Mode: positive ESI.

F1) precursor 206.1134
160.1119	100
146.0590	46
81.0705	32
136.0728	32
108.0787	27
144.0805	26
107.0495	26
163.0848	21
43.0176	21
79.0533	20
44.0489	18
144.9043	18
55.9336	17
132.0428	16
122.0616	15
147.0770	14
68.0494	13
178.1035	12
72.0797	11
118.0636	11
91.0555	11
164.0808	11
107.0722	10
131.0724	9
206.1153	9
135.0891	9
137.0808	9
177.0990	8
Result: Low-mass fragments fit 137.0808 C5H13O4+, 68.0494 C4H6N+, 44.0489 C2H6N+, 43.0176 C2H3O+.

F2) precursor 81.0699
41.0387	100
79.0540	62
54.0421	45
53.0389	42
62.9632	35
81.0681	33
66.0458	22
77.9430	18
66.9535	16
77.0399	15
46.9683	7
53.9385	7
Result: The ion at 41.0387 would be the monomer if this is a proton-bound dimer. Mass differences fit C2H4 to 53.0389. Low-mass fragments fit 79.0540 C6H7+, 53.0389 C4H5+, 41.0387 C3H5+.

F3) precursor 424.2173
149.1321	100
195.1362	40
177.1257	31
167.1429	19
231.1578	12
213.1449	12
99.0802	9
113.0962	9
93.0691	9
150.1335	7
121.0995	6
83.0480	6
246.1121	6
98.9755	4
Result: Low-mass fragments fit 167.1429 C11H19O+, 149.1321 C11H17+, 113.0962 C7H13O+, 99.0802 C6H11O+, 93.0691 C7H9+.

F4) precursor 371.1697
149.1315	100	C11H17+
99.0801	58	C6H11O+
73.0468	35
69.0687	34	C5H9+
81.0694	31	C6H9+
167.1432	30	C11H19O+
85.1017	22	C6H13+
79.0530	21
55.0550	21	C4H7+
67.0531	20	C5H7+
121.0648	20	C8H9O+
243.0404	20
123.1127	19
136.0605	18
132.0107	17
84.9606	17
134.1047	16
150.1350	15
115.0717	15
135.1159	14	C10H15+
125.1329	14	C9H17+
136.1184	14
267.0725	14
153.0904	13	C9H13O2+
339.0594	13
206.8246	13
340.0633	12
119.0862	12	C9H11+
Result: Ion formula probably C18H27O8+.

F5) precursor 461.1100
285.0776	100	C16H14ClN2O+
241.0862	20	C15H13O3+
185.0227	19
207.0907	16	C14H11N2+
267.0625	15	C10H16ClO6+
443.0929	13
355.0799	11	C19H15O7+
190.0630	10	C8H13ClNO2+
343.0406	9
249.0531	8	C16H9O3+
70.0656	8	C4H8N+
415.1010	7
110.0718	7
255.1162	7	C20H15+
425.0856	7
113.9641	7
327.0910	7
315.0496	7	C16H11O7+
342.4230	7
255.0337	7
286.0818	6
72.0797	6	C4H10N+
162.9844	6
351.0852	6	C20H15O6+
242.0896	6
337.0701	6	C19H13O6+
345.0937	5
208.0935	5
Result: Ion formula probably C22H22ClN2O7+.

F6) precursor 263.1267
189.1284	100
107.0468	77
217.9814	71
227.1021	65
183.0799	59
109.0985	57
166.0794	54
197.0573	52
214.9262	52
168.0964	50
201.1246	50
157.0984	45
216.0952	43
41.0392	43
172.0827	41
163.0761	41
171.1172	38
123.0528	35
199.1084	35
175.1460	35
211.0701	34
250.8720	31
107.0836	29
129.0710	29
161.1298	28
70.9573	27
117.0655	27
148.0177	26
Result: The ion is C15H19O4+. This scan alone may not settle the call. Some main peaks are unassigned, so the spectrum may be mixed.

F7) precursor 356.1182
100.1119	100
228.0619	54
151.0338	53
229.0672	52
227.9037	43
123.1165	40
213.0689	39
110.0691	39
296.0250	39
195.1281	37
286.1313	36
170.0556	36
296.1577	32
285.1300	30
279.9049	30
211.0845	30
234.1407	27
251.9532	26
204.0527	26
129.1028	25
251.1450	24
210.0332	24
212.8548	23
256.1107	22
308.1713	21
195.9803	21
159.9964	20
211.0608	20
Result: Low-mass fragments fit 170.0556 C6H8N3O3+, 123.1165 C9H15+, 100.1119 C6H14N+.

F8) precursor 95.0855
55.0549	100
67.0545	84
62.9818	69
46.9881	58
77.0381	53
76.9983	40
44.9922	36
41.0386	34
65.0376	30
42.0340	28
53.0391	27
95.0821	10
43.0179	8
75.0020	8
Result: Ion formula probably C7H11+. This spectrum alone may not be enough to confirm it.

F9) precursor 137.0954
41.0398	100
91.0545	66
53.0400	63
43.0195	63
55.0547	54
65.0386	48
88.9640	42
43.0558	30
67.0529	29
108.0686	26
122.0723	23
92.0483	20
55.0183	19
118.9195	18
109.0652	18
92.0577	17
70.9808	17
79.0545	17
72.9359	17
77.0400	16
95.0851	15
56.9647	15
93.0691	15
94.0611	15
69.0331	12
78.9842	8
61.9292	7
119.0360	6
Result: Ion formula probably C9H13O+.

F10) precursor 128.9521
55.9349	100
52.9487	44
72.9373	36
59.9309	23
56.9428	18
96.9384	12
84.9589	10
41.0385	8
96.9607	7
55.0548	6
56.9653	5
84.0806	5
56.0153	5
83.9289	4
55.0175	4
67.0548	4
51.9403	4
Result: Likely inorganic or metal-containing ion.

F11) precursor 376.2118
209.1162	100	C12H17O3+
376.2111	84	C21H30NO5+ (precursor)
135.0791	45
74.0606	39	C3H8NO+
56.0510	15
173.0939	11
317.1076	9
191.0754	7
328.1877	6
330.0514	5
217.9029	5
299.1067	5
83.0834	4
340.0192	4
90.9663	4
72.0783	4
214.0852	4	C13H12NO2+
100.1123	4	C6H14N+
137.0941	4
Result: Ion C21H30NO5+, likely [M+H]+ of C21H29NO5; structure open. Class: Benzene and substituted derivatives.
Possible structures (probability): Bisphenol A (2,3-dihydroxypropyl) glycidyl ether, CC(C)(c1ccc(OCC(O)CO)cc1)c1ccc(OCC2CO2)cc1 as [M+NH4]+ (7%); CC(C)(c1ccc(OCC(O)CN)cc1)c1ccc(OCC(O)CO)cc1 as [M+H]+ (5%); not listed (88%)

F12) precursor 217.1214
157.1002	100	C12H13+ loss of C2H4O2
129.0694	47	C10H9+ loss of C4H8O2
142.0775	25	C11H10+•
115.0530	15	C9H7+
217.1196	12	C14H17O2+ (precursor)
141.0672	10
51.9402	9
84.9371	8
171.8537	6
131.0850	6	C10H11+ loss of C4H6O2
130.0788	5
77.0381	5	C6H5+
78.0453	4
199.0833	4
Result: Ion C14H17O2+, likely [M+H]+ of C14H16O2; structure open.

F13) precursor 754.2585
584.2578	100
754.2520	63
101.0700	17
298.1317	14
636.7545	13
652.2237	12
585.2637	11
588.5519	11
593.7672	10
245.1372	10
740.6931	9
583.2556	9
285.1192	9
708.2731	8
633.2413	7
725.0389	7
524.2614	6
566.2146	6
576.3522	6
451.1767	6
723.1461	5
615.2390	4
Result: Candidate ion formulas, none certain: C40H40N3O12+ (65% of fragment height). Low-mass fragments fit 101.0700 C4H9N2O+.

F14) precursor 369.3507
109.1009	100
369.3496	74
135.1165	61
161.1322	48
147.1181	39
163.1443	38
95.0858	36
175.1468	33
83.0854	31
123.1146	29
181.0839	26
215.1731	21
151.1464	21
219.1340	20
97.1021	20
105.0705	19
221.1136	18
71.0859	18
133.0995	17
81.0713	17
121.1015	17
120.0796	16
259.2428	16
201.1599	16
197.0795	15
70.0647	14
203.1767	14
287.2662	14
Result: Low-mass fragments fit 163.1443 C7H19N2O2+, 161.1322 C12H17+, 135.1165 C10H15+, 121.1015 C9H13+, 109.1009 C8H13+, 95.0858 C7H11+, 83.0854 C6H11+, 71.0859 C5H11+, 70.0647 C4H8N+.

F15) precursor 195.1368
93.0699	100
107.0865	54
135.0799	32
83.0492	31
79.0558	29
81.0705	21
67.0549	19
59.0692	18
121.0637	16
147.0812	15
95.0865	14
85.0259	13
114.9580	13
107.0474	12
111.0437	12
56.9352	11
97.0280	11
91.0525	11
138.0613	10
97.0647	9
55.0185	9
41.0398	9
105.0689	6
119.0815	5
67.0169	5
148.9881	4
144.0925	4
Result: Low-mass fragments fit 135.0799 C9H11O+, 111.0437 C6H7O2+, 97.0647 C6H9O+, 97.0280 C5H5O2+, 93.0699 C7H9+, 83.0492 C5H7O+.

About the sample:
Sample origin: Homo sapiens
Instrument: 6545 Q-TOF LC/MS
Data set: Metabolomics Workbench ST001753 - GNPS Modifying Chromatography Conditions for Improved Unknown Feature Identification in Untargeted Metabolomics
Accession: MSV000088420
